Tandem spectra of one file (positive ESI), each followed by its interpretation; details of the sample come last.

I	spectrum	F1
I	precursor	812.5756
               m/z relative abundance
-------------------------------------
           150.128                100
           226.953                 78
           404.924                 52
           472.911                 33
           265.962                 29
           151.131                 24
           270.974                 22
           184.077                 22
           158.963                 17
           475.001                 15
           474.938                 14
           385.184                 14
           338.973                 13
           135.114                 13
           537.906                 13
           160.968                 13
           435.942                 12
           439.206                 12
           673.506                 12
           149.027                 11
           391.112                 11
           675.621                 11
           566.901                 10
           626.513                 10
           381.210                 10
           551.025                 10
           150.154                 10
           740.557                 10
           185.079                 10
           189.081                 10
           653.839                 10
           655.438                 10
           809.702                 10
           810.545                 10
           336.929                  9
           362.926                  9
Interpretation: No annotation. It comes off at 11.1 min.

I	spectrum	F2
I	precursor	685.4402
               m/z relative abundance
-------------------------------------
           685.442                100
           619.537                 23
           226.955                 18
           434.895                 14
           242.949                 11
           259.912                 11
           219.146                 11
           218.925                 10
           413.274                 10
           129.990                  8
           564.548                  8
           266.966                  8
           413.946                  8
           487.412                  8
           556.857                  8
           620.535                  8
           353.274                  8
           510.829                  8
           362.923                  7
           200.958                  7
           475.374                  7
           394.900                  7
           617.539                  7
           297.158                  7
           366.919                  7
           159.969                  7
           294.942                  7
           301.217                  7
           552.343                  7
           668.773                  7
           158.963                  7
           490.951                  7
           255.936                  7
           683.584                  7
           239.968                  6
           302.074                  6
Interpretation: Ion formula C42H63NaO4P+; adduct and structure open. This ion alone may not settle the call. It comes off at 11.2 min.

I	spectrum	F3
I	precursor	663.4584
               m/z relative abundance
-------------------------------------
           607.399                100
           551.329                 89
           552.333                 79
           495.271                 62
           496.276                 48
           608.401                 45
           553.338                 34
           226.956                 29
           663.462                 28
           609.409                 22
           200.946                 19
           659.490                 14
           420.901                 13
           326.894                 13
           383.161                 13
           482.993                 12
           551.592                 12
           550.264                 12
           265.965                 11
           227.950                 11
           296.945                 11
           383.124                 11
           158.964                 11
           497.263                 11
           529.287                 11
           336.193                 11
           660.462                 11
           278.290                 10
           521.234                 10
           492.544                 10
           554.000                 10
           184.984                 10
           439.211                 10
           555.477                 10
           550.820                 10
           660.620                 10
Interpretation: Ion formula C42H64O4P+; adduct and structure open. Much of the strong signal is not assigned to this ion. It comes off at 11.2 min.

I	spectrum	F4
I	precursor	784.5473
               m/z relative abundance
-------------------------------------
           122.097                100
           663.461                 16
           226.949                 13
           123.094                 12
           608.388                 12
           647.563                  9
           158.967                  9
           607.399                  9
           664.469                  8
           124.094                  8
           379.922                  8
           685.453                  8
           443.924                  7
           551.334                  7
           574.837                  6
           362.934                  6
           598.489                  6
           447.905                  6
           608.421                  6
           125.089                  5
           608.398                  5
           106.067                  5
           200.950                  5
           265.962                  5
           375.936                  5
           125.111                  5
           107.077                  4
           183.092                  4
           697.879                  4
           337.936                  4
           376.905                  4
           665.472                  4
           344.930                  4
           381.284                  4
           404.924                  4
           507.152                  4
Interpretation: Not annotated. It comes off at 11.3 min.

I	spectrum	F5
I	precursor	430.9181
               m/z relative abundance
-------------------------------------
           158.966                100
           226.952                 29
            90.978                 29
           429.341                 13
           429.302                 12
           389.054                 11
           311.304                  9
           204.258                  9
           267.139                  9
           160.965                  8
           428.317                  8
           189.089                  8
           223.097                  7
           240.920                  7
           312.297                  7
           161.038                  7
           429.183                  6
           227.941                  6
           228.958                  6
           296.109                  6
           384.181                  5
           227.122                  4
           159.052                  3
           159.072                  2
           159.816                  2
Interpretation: Likely inorganic or metal-containing ion. A better scan would help confirm this. It comes off at 11.3 min.

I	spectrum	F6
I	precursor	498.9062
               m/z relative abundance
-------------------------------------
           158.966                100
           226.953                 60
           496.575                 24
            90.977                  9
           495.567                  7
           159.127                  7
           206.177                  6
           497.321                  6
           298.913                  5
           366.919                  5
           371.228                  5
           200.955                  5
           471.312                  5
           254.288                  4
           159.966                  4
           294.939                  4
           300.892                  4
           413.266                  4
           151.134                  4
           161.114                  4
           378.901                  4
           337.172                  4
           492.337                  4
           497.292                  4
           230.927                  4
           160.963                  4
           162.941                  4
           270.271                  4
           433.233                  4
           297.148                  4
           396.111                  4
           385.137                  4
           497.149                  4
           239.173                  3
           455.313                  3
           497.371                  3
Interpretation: Likely inorganic or metal-containing ion. A better scan would help confirm this. It comes off at 11.4 min.

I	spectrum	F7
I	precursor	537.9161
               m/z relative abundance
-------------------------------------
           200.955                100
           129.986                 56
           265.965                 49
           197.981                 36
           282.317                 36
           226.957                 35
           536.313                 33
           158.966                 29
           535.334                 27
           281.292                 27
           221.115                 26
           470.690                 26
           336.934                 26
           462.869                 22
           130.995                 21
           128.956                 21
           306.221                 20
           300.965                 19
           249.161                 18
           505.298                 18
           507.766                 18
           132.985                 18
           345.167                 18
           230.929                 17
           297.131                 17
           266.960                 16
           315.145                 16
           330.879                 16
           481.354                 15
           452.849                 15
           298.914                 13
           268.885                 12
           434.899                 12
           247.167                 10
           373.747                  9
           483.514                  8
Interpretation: Likely inorganic or metal-containing ion. It comes off at 11.5 min.

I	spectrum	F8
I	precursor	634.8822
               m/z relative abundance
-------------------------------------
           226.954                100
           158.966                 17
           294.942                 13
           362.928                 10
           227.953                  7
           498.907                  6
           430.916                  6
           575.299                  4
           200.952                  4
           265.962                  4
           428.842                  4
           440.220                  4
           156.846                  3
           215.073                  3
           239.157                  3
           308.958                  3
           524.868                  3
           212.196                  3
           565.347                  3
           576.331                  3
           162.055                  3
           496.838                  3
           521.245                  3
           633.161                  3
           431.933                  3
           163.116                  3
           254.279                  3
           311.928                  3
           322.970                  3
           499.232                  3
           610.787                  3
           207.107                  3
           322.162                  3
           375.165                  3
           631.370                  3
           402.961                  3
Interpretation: Likely inorganic or metal-containing ion. It comes off at 11.5 min.

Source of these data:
Sample origin: Homo sapiens
MS platform: maXis
Preparation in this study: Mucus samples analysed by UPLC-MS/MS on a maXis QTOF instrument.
Run details: material: sinus mucus
Title: CF sinusitis samples
Repository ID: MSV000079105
